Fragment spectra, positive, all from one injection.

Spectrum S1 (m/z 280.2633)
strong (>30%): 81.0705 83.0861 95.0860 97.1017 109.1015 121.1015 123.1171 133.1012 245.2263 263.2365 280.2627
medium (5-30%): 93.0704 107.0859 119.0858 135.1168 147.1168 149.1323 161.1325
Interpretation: Probably FA 18:2 amide, C18H33NO, as [M+H]+. Estimated probability 0.79. Elutes at 624 s.
Assigned peaks: m/z 280.2627 C18H34NO+ (precursor) | m/z 245.2263 C18H29+ (loss of H2O + NH3) | m/z 149.1323 C11H17+ | m/z 147.1168 C11H15+ | m/z 135.1168 C10H15+ | m/z 133.1012 C10H13+ | m/z 123.1171 C9H15+ | m/z 121.1015 C9H13+ | m/z 119.0858 C9H11+ | m/z 109.1015 C8H13+ | m/z 107.0859 C8H11+ | m/z 97.1017 C7H13+ | m/z 95.0860 C7H11+ | m/z 93.0704 C7H9+ | m/z 83.0861 C6H11+ | m/z 81.0705 C6H9+

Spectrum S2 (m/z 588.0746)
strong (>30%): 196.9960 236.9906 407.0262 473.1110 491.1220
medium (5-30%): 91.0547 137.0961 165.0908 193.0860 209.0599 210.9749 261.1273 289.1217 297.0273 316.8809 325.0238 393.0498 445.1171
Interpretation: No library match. No confident formula. Low-mass fragments fit 137.0961 C9H13O+, 91.0547 C7H7+. Possible markers: 91.0547 (benzyl or tropylium). Elutes at 646 s.

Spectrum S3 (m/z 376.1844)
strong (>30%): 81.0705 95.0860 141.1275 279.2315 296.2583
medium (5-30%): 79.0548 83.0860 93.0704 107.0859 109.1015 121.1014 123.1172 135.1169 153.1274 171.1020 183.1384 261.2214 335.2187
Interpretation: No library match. No confident formula. Low-mass fragments fit 171.1020 C9H15O3+, 153.1274 C10H17O+, 141.1275 C9H17O+, 135.1169 C10H15+, 123.1172 C9H15+, 121.1014 C9H13+, 109.1015 C8H13+, 107.0859 C8H11+, 95.0860 C7H11+, 93.0704 C7H9+, 83.0860 C6H11+, 81.0705 C6H9+, 79.0548 C6H7+. Elutes at 630 s.

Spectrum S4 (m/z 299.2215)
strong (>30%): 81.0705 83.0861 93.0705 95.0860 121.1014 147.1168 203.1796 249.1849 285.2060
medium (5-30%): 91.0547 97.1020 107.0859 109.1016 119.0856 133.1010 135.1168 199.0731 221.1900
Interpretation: A weak lead: FA 16:2;O2 methyl ester, C17H30O4, [M+H]+. Estimated probability 0.53. Elutes at 625 s.
Assigned peaks: m/z 285.2060 C16H29O4+ (loss of CH2) | m/z 249.1849 C16H25O2+ (loss of CH6O2) | m/z 221.1900 C15H25O+ (loss of C2H6O3) | m/z 203.1796 C15H23+ (loss of C2H8O4) | m/z 147.1168 C11H15+ | m/z 135.1168 C10H15+ | m/z 133.1010 C10H13+ | m/z 121.1014 C9H13+ | m/z 119.0856 C9H11+ | m/z 109.1016 C8H13+ | m/z 107.0859 C8H11+ | m/z 97.1020 C7H13+ | m/z 95.0860 C7H11+ | m/z 93.0705 C7H9+ | m/z 91.0547 C7H7+ | m/z 83.0861 C6H11+ | m/z 81.0705 C6H9+

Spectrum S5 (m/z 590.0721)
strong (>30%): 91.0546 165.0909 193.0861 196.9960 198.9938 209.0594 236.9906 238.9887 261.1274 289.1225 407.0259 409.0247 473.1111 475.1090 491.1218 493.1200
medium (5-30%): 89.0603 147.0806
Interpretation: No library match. No confident formula. Low-mass fragments fit 147.0806 C10H11O+, 91.0546 C7H7+, 89.0603 C4H9O2+. Possible markers: 91.0546 (benzyl or tropylium), 89.0603 (polyethylene glycol unit). Elutes at 645 s.

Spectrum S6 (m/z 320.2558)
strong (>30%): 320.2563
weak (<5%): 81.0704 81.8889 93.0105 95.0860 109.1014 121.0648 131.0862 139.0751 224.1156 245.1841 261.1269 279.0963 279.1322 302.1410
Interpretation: The ion is C18H35NNaO2+. Another ion of the same compound would help confirm this. Elutes at 626 s.

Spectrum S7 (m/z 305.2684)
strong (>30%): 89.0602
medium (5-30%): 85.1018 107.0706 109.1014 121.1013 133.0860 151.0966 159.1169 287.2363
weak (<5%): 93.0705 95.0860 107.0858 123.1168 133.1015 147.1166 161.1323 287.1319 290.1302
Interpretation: [M+H]+ of C17H36O4; a weak lead is 2-[2-(2-undecoxyethoxy)ethoxy]ethanol, CCCCCCCCCCCOCCOCCOCCO or something close to it. Estimated probability 0.68. Elutes at 635 s.
Ranked candidates for C17H36O4 [M+H]+: 2-[2-(2-undecoxyethoxy)ethoxy]ethanol, CCCCCCCCCCCOCCOCCOCCO: 0.68 | 2-[2-[2-(8-methyldecoxy)ethoxy]ethoxy]ethanol, CCC(C)CCCCCCCOCCOCCOCCO: 0.03 | other: 0.29
Assigned peaks: m/z 151.0966 C6H15O4+ | m/z 147.1166 C11H15+ | m/z 133.1015 C10H13+ | m/z 123.1168 C9H15+ | m/z 121.1013 C9H13+ | m/z 109.1014 C8H13+ | m/z 107.0858 C8H11+ | m/z 107.0706 C4H11O3+ | m/z 95.0860 C7H11+ | m/z 93.0705 C7H9+ | m/z 85.1018 C6H13+

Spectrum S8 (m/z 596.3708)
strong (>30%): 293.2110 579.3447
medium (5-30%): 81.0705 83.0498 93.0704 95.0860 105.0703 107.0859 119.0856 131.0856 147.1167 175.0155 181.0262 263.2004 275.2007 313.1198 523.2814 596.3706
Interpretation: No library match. No confident formula. Low-mass fragments fit 131.0856 C10H11+, 119.0856 C9H11+, 107.0859 C8H11+, 105.0703 C8H9+, 95.0860 C7H11+, 93.0704 C7H9+, 83.0498 C5H7O+, 81.0705 C6H9+. Elutes at 649 s.

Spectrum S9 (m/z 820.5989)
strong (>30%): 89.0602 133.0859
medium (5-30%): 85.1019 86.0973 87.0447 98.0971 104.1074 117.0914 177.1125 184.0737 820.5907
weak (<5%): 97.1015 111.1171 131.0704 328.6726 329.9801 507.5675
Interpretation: [M+NH4]+ of C40H82O15; a weak lead is CCCCCCCCCCCCOCCOCCOCCOCCOCCOCCOCCOCCOCCOCCOCCOCCOCCOCCO or something close to it. Estimated probability 0.54. Elutes at 641 s.
Ranked candidates for C40H82O15 [M+NH4]+: CCCCCCCCCCCCOCCOCCOCCOCCOCCOCCOCCOCCOCCOCCOCCOCCOCCOCCO: 0.54 | other: 0.46
Assigned peaks: m/z 184.0737 C9H12O4+• | m/z 177.1125 C8H17O4+ | m/z 133.0859 C6H13O3+ | m/z 117.0914 C6H13O2+ | m/z 89.0602 C4H9O2+ | m/z 87.0447 C4H7O2+ | m/z 85.1019 C6H13+

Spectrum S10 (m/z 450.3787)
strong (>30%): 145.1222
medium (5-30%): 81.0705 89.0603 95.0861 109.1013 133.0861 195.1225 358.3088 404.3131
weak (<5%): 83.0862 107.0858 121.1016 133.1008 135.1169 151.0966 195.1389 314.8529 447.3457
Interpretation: Tentative composition C24H52NO6+. Estimated probability 0.59. Elutes at 644 s.
Assigned peaks: m/z 195.1389 C12H19O2+ | m/z 195.1225 C8H19O5+ | m/z 151.0966 C6H15O4+ | m/z 145.1222 C8H17O2+ | m/z 135.1169 C10H15+ | m/z 121.1016 C9H13+ | m/z 109.1013 C8H13+ | m/z 95.0861 C7H11+ | m/z 83.0862 C6H11+ | m/z 81.0705 C6H9+

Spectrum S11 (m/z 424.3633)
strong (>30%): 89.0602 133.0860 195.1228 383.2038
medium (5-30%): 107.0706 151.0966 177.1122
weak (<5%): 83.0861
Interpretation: C22H50NO6+; most likely C22H46O6 as [M+NH4]+. No structure assigned. Estimated probability 0.90. Elutes at 627 s.
Ranked candidates for C22H46O6 [M+NH4]+: CCCCCCCCCCCCC(O)COCCOCCOCCOCCO: 0.30 | OCCCCCCCCCCCCCCOCCOCCOCCOCCO (in silico): 0.04 | other: 0.66
Assigned peaks: m/z 195.1228 C8H19O5+ | m/z 151.0966 C6H15O4+ | m/z 107.0706 C4H11O3+

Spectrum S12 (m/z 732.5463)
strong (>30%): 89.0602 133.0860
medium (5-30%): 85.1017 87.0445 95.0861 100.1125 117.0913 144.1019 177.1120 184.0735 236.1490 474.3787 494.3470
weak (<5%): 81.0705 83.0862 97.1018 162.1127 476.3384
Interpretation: [M+NH4]+ of C36H74O13; a weak lead is CCCCCCCCCCCCOCCOCCOCCOCCOCCOCCOCCOCCOCCOCCOCCOCCO or something close to it. Estimated probability 0.50. Elutes at 643 s.
Ranked candidates for C36H74O13 [M+NH4]+: CCCCCCCCCCCCOCCOCCOCCOCCOCCOCCOCCOCCOCCOCCOCCOCCO: 0.50 | other: 0.50
Assigned peaks: m/z 236.1490 C10H22NO5+ | m/z 184.0735 C9H12O4+• | m/z 177.1120 C8H17O4+ | m/z 133.0860 C6H13O3+ | m/z 117.0913 C6H13O2+ | m/z 97.1018 C7H13+ | m/z 95.0861 C7H11+ | m/z 89.0602 C4H9O2+ | m/z 87.0445 C4H7O2+ | m/z 85.1017 C6H13+ | m/z 83.0862 C6H11+ | m/z 81.0705 C6H9+

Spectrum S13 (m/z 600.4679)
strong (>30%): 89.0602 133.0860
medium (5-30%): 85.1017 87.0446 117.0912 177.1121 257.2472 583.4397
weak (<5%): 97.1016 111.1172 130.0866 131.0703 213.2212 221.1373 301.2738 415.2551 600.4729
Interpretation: [M+NH4]+ of C30H62O10; a weak lead is CCCCCCCCCCOCC(C)OCC(C)OCCOCCOCCOCCOCCOCCOCCO or something close to it. Likely class: Organooxygen compounds. Estimated probability 0.50. Elutes at 645 s.
Ranked candidates for C30H62O10 [M+NH4]+: CCCCCCCCCCOCC(C)OCC(C)OCCOCCOCCOCCOCCOCCOCCO: 0.50 | Polidocanol, CCCCCCCCCCCCOCCOCCOCCOCCOCCOCCOCCOCCOCCO: 0.03 | other: 0.47
Assigned peaks: m/z 600.4729 C30H66NO10+ (precursor) | m/z 177.1121 C8H17O4+ | m/z 133.0860 C6H13O3+ | m/z 117.0912 C6H13O2+ | m/z 97.1016 C7H13+ | m/z 89.0602 C4H9O2+ | m/z 87.0446 C4H7O2+ | m/z 85.1017 C6H13+

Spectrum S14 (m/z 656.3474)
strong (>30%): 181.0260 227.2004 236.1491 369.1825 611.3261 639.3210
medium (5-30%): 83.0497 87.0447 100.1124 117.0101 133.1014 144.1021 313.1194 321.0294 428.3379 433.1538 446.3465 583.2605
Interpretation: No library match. No confident formula. Low-mass fragments fit 144.1021 C7H14NO2+, 133.1014 C10H13+, 100.1124 C6H14N+, 87.0447 C4H7O2+, 83.0497 C5H7O+. Elutes at 648 s.

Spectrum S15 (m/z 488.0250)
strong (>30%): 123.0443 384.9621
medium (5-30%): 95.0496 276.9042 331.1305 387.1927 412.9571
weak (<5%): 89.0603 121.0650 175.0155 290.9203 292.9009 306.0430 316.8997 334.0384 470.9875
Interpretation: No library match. No confident formula. Low-mass fragments fit 123.0443 C7H7O2+, 95.0496 C6H7O+. Elutes at 632 s.

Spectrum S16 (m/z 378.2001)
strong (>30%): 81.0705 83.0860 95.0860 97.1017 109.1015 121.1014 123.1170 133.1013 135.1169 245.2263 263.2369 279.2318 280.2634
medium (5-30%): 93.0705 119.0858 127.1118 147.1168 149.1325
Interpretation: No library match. No confident formula. Low-mass fragments fit 149.1325 C11H17+, 147.1168 C11H15+, 135.1169 C10H15+, 133.1013 C10H13+, 127.1118 C8H15O+, 123.1170 C9H15+, 121.1014 C9H13+, 119.0858 C9H11+, 109.1015 C8H13+, 97.1017 C7H13+, 95.0860 C7H11+, 93.0705 C7H9+, 83.0860 C6H11+, 81.0705 C6H9+. Elutes at 625 s.

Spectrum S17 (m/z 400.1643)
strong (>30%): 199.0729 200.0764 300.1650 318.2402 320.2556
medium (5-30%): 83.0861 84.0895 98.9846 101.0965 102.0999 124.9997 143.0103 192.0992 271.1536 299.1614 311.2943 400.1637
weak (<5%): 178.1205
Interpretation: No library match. No confident formula. Low-mass fragments fit 101.0965 C6H13O+, 83.0861 C6H11+. Elutes at 630 s.

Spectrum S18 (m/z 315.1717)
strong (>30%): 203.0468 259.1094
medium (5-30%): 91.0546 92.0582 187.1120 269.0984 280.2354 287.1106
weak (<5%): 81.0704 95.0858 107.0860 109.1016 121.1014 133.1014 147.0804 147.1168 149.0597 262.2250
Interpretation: C16H28O4P+; most likely C16H27O4P as [M+H]+. No structure assigned. Estimated probability 0.77. Elutes at 625 s.
Assigned peaks: m/z 259.1094 C12H20O4P+ (loss of C4H8) | m/z 203.0468 C8H12O4P+ | m/z 187.1120 C13H15O+ | m/z 147.1168 C11H15+ | m/z 121.1014 C9H13+ | m/z 95.0858 C7H11+ | m/z 91.0546 C7H7+ | m/z 81.0704 C6H9+

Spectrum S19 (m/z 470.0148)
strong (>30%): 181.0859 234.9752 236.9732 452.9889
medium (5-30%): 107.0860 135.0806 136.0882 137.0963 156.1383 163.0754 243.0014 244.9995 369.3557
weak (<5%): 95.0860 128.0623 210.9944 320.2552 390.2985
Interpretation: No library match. No confident formula. Neutral losses: NH3 to 452.9889. Low-mass fragments fit 156.1383 C9H18NO+, 137.0963 C9H13O+, 135.0806 C9H11O+, 107.0860 C8H11+. Elutes at 626 s.

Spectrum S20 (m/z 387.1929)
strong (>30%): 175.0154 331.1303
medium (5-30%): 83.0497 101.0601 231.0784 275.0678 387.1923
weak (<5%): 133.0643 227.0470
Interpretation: Tentative composition C21H27N2O5+. Estimated probability 0.75. Elutes at 629 s.
Assigned peaks: m/z 387.1923 C21H27N2O5+ (precursor) | m/z 331.1303 C17H19N2O5+ (loss of C4H8) | m/z 275.0678 C13H11N2O5+ | m/z 101.0601 C5H9O2+ | m/z 83.0497 C5H7O+

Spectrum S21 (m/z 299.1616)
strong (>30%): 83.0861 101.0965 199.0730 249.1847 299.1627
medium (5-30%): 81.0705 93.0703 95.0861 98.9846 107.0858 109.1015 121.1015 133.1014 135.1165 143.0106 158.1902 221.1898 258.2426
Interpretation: Likely Bis(2-butoxyethyl) hydrogen phosphate, CCCCOCCOP(=O)(O)OCCOCCCC or a close isomer (C12H27O6P, [M+H]+). Likely class: Organic phosphoric acids and derivatives. Estimated probability 0.75. Elutes at 621 s.
Ranked candidates for C12H27O6P [M+H]+: Bis(2-butoxyethyl) hydrogen phosphate, CCCCOCCOP(=O)(O)OCCOCCCC: 0.40 | other: 0.60
Assigned peaks: m/z 299.1627 C12H28O6P+ (precursor) | m/z 199.0730 C6H16O5P+ | m/z 143.0106 C2H8O5P+ | m/z 135.1165 C10H15+ | m/z 133.1014 C10H13+ | m/z 121.1015 C9H13+ | m/z 109.1015 C8H13+ | m/z 107.0858 C8H11+ | m/z 101.0965 C6H13O+ | m/z 98.9846 H4O4P+ | m/z 95.0861 C7H11+ | m/z 93.0703 C7H9+ | m/z 83.0861 C6H11+ | m/z 81.0705 C6H9+

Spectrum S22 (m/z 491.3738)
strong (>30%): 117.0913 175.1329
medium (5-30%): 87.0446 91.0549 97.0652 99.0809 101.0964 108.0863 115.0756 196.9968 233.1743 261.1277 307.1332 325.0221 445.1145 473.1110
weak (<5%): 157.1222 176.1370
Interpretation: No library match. Candidate ion formulas, none certain: C30H51O5+ (score 0.38, explains 59%). Low-mass fragments fit 117.0913 C6H13O2+, 115.0756 C6H11O2+, 101.0964 C6H13O+, 99.0809 C6H11O+, 97.0652 C6H9O+, 91.0549 C7H7+, 87.0446 C4H7O2+. Elutes at 636 s.

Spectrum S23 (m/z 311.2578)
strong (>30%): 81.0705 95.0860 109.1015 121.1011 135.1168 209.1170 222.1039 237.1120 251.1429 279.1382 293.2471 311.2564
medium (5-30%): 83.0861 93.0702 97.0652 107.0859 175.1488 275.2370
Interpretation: The ion is C19H35O3+. Elutes at 641 s.

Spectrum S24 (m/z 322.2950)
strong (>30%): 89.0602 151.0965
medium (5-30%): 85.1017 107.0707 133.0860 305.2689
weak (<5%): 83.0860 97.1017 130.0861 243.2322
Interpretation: [M+NH4]+ of C17H36O4; a weak lead is 2-[2-(2-undecoxyethoxy)ethoxy]ethanol, CCCCCCCCCCCOCCOCCOCCO or something close to it. Estimated probability 0.69. Elutes at 635 s.
Ranked candidates for C17H36O4 [M+NH4]+: 2-[2-(2-undecoxyethoxy)ethoxy]ethanol, CCCCCCCCCCCOCCOCCOCCO: 0.69 | 2-[2-[2-(9-methyldecoxy)ethoxy]ethoxy]ethanol, CC(C)CCCCCCCCOCCOCCOCCO: 0.07 | other: 0.24
Assigned peaks: m/z 305.2689 C17H37O4+ (loss of NH3) | m/z 151.0965 C6H15O4+ | m/z 107.0707 C4H11O3+ | m/z 85.1017 C6H13+

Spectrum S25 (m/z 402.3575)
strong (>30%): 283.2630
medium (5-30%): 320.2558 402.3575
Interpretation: [M]+ of C23H48NO4; a weak lead is 2-hexadecanoyloxyethyl-bis(2-hydroxyethyl)-methylazanium, CCCCCCCCCCCCCCCC(=O)OCC[N+](C)(CCO)CCO or something close to it. Estimated probability 0.67. Elutes at 632 s.
Ranked candidates: 2-hexadecanoyloxyethyl-bis(2-hydroxyethyl)-methylazanium, CCCCCCCCCCCCCCCC(=O)OCC[N+](C)(CCO)CCO as [M]+: 0.67 | 2-[2-[2-(methylamino)ethoxy]ethoxy]ethyl hexadecanoate, CCCCCCCCCCCCCCCC(=O)OCCOCCOCCNC as [M+H]+: 0.05 | other: 0.28
Assigned peaks: m/z 402.3575 C23H48NO4+ (precursor) | m/z 283.2630 C18H35O2+

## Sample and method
MS platform: Q Exactive
Run type: blank
Dataset: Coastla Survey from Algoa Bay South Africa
